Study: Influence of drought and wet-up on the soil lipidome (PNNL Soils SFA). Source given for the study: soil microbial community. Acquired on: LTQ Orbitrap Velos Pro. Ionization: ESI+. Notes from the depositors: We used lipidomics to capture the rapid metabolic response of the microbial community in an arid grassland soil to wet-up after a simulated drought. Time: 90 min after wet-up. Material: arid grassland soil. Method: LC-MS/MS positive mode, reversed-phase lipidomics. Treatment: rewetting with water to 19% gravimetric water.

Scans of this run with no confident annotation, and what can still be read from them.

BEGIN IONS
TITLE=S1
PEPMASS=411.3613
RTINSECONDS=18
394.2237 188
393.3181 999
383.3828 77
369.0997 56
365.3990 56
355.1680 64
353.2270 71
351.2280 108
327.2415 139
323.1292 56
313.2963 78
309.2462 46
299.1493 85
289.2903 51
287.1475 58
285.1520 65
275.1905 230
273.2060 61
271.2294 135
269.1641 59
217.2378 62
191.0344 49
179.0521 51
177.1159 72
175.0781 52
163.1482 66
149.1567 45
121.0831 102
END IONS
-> Ion formula probably C29H47O+. This scan alone may not settle the call. Much of the strong signal is not assigned to this ion.

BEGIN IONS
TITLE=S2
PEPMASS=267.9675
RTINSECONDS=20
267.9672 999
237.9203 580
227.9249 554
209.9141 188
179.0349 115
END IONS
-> Likely inorganic or metal-containing ion. (p = 0.80)

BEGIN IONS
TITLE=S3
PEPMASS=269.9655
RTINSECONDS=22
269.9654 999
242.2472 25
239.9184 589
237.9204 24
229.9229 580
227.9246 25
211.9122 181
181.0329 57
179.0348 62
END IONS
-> Likely inorganic or metal-containing ion. (p = 0.80)

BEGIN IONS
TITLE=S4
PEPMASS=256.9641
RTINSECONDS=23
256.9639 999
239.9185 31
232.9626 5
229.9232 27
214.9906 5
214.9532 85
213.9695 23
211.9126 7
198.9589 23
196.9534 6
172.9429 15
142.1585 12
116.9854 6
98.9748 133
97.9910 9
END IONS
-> Likely inorganic or metal-containing ion. (p = 0.80)

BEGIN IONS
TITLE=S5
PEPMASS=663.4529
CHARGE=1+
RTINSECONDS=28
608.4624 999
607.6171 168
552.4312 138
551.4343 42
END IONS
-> Composition C42H64O4P+; not identified further. This scan alone may not settle the call. Much of the strong signal is not assigned to this ion.

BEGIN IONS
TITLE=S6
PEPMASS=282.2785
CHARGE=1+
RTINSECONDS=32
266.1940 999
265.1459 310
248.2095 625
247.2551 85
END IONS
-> Ion formula probably C18H36NO+. This scan alone may not settle the call. Much of the strong signal is not assigned to this ion.

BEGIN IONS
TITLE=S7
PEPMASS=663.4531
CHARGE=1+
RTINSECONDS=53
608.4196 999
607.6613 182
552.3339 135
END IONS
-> Composition C42H64O4P+; not identified further. This scan alone may not settle the call.

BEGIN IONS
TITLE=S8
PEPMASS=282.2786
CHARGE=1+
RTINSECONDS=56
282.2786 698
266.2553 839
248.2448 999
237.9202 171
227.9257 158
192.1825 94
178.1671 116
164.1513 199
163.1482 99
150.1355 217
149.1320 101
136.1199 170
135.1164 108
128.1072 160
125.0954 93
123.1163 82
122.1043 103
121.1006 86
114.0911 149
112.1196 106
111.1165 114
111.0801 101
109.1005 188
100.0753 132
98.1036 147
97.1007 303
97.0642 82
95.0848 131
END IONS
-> Composition C18H36NO+; not identified further. Much of the strong signal is not assigned to this ion.
